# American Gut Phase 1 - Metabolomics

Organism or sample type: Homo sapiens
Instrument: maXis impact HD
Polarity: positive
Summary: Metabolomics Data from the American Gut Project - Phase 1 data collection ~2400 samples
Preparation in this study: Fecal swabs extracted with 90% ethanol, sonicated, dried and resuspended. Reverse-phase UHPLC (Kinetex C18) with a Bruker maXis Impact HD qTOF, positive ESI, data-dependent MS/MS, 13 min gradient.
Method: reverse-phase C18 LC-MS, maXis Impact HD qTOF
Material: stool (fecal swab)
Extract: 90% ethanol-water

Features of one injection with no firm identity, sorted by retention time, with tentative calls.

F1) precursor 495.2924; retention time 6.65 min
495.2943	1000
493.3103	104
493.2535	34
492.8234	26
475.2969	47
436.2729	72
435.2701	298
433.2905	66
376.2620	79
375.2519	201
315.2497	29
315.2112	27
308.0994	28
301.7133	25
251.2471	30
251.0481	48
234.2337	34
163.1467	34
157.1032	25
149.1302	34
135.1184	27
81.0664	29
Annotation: Mass differences fit C2H4O2 to 435.2701. Low-mass fragments fit 163.1467 C12H19+. No confident formula. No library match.

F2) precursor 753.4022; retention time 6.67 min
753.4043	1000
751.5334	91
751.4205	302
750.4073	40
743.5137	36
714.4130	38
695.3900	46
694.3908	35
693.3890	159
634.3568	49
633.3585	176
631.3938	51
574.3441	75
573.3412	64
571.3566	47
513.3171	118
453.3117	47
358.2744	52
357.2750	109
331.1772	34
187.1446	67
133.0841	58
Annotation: No confident formula. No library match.

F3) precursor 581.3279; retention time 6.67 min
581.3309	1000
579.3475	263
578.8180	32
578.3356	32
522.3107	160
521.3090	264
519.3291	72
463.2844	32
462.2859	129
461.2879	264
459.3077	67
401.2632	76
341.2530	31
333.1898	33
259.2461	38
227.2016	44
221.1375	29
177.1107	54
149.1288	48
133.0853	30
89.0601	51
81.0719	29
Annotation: Mass differences fit C6H12O6 to 401.2632. Low-mass fragments fit 133.0853 C6H13O3+, 89.0601 C4H9O2+. Often a marker: 89.0601 (polyethylene glycol unit); isomers are possible. No confident formula. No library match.

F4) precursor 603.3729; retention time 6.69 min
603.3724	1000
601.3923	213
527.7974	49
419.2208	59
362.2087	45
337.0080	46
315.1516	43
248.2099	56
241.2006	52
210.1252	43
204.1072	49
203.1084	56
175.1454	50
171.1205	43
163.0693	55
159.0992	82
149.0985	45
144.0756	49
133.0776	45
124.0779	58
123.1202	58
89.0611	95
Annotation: Tentative composition C29H56NaO11+. This ion alone may not settle the call.

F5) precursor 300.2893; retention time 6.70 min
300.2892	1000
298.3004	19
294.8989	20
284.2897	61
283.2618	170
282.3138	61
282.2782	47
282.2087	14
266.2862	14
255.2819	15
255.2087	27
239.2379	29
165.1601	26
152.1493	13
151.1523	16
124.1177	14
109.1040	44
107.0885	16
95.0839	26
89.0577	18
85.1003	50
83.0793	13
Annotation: Mass differences fit NH3 to 283.2618, H2O to 282.2782. Assigned ions: 283.2618 C18H35O2+, 282.2782 C18H36NO+, 85.1003 C6H13+. Likely Palmitoylethanolamide, CCCCCCCCCCCCCCCC(=O)NCCO or a close isomer (C18H37NO2, [M+H]+).

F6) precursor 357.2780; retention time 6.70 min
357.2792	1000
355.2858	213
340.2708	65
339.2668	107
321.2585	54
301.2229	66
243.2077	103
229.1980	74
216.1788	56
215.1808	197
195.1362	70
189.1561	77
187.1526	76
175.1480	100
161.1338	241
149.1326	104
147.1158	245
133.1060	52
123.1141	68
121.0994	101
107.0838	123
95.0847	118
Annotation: Mass differences fit H2O to 339.2668. Low-mass fragments fit 147.1158 C11H15+, 95.0847 C7H11+. No confident formula. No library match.

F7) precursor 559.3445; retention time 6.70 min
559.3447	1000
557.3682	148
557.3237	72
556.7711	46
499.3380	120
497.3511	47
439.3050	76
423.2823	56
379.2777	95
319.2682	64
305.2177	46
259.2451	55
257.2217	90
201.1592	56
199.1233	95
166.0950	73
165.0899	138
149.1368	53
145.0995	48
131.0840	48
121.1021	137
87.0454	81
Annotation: The ion is C27H52NaO10+. This ion alone may not settle the call.

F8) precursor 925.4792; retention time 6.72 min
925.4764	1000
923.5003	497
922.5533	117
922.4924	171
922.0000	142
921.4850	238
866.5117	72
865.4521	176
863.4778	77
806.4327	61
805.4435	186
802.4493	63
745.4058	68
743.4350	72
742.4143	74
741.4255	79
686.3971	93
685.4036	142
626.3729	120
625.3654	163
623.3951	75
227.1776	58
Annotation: Mass differences fit C2H4O2 to 865.4521. Assigned ions: 865.4521 C46H65N4O12+, 805.4435 C42H65N2O13+, 626.3729 C29H56NO13+. Tentative composition C48H69N4O14+. (p = 0.58).
Ranked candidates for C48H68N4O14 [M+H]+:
  COC(CC1OC(=O)CC(O)CCCC(OC(C)=O)CC(C)c2coc(n2)-c2coc(n2)-c2coc(n2)C=CCC(OC)C1C)C(C)CCC(=O)C(C)C(OC(C)=O)C(C)C=CN(C)C=O (in silico): 5%
  COC(CC1OC(=O)CC(OC(C)=O)CCCC(O)CC(C)c2coc(n2)-c2coc(n2)-c2coc(n2)C=CCC(OC)C1C)C(C)CCC(=O)C(C)C(OC(C)=O)C(C)C=CN(C)C=O (in silico): 3%
  COC(CC1OC(=O)CC(OC(C)=O)CCCC(=O)CC(C)c2coc(n2)-c2coc(n2)-c2coc(n2)C=CCC(OC)C1C)C(C)CCC(O)C(C)C(OC(C)=O)C(C)C=CN(C)C=O (in silico): 3%
  other: 89%

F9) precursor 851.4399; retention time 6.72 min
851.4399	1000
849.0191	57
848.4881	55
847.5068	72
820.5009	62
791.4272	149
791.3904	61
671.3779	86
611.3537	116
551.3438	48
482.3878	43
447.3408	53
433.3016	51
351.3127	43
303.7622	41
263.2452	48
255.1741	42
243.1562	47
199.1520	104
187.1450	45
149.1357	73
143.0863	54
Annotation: Tentative composition C42H68NaO16+. This scan alone may not settle the call.

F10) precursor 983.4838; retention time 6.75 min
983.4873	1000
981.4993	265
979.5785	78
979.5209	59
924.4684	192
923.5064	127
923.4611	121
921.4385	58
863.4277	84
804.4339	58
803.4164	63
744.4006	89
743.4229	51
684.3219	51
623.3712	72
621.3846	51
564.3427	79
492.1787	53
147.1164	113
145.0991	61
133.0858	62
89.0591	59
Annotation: Mass differences fit C2H4O2 to 923.4611, C6H12O6 to 803.4164. Low-mass fragments fit 147.1164 C11H15+, 133.0858 C6H13O3+, 89.0591 C4H9O2+. Often a marker: 133.0858 (polyethylene glycol unit), 89.0591 (polyethylene glycol unit); isomers are possible. No confident formula. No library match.

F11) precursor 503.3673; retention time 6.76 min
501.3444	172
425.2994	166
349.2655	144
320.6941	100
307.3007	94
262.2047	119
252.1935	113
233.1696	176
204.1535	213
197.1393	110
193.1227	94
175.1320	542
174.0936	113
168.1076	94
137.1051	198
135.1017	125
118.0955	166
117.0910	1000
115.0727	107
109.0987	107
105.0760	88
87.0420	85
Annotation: Low-mass fragments fit 135.1017 C6H15O3+, 117.0910 C6H13O2+. No confident formula. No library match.

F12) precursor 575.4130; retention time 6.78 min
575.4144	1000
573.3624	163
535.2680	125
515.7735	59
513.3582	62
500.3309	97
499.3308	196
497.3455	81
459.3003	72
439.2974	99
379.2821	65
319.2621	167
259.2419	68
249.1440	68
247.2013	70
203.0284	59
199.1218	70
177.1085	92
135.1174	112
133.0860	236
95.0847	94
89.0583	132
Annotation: Low-mass fragments fit 133.0860 C6H13O3+, 95.0847 C7H11+. Often a marker: 133.0860 (polyethylene glycol unit); isomers are possible. No confident formula. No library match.

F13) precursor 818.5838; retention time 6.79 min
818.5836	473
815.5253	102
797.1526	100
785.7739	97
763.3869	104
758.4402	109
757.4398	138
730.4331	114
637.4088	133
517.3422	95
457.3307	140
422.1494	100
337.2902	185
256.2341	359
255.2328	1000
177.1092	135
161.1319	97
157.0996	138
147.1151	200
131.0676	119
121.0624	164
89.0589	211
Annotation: The ion is C40H84NO15+. This scan alone may not settle the call.

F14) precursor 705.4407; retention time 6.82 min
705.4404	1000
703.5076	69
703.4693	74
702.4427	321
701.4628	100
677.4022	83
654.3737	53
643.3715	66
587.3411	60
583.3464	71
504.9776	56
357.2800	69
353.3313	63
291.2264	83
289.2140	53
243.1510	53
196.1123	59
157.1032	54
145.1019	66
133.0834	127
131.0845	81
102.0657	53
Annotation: The ion is C34H66NaO13+. This scan alone may not settle the call.

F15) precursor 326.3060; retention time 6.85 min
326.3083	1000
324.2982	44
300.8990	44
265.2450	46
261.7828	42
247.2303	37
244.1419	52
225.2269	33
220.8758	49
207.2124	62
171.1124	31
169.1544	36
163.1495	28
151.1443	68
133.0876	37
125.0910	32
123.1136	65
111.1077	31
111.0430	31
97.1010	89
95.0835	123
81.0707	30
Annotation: Low-mass fragments fit 97.1010 C7H13+. No confident formula. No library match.

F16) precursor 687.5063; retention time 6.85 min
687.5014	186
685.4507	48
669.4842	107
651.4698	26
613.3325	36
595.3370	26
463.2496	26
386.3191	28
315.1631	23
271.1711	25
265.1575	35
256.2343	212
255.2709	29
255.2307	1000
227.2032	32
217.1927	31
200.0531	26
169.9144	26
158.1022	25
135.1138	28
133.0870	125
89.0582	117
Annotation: Tentative composition C35H73O12+. The selected precursor is its M+2 isotope peak. (p = 0.50)

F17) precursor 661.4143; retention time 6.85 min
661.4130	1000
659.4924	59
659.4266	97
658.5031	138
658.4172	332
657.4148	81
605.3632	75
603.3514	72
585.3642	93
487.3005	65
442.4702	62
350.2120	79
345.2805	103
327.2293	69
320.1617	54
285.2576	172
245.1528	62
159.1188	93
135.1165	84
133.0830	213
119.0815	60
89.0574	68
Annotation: Tentative composition C32H62NaO12+. This scan alone may not settle the call.

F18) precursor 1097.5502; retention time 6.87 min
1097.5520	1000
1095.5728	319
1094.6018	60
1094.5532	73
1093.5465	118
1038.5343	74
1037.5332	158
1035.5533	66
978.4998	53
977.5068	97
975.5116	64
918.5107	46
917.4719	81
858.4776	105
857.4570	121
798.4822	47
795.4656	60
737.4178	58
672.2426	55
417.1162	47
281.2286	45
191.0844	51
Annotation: Tentative composition C53H86NaO22+. This scan alone may not settle the call. (p = 0.69)

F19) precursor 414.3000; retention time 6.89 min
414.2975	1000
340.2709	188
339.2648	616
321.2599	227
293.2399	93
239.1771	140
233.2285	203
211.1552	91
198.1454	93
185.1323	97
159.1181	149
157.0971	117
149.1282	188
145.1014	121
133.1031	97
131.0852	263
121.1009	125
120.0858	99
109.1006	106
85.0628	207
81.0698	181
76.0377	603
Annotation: The ion is C26H40NO3+. This scan alone may not settle the call.

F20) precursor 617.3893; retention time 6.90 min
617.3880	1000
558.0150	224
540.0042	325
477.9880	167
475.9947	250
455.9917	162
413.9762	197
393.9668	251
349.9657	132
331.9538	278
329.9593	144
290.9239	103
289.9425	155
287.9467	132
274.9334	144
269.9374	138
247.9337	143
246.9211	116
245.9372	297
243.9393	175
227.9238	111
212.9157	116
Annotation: Tentative composition C30H58NaO11+. This scan alone may not settle the call. Some main peaks are unassigned, so the spectrum may be mixed.

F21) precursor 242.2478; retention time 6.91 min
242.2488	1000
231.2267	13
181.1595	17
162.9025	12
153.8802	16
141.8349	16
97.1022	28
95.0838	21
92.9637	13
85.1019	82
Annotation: The ion is C15H32NO+. This scan alone may not settle the call.

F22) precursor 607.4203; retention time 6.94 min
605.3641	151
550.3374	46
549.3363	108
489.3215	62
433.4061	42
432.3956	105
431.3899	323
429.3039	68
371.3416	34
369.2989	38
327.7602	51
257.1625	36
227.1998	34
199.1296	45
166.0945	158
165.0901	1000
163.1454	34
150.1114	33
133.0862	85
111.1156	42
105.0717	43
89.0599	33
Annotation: C35H59O8+; most likely C35H58O8 as [M+H]+. No structure assigned. This scan alone may not settle the call. (p = 0.85)
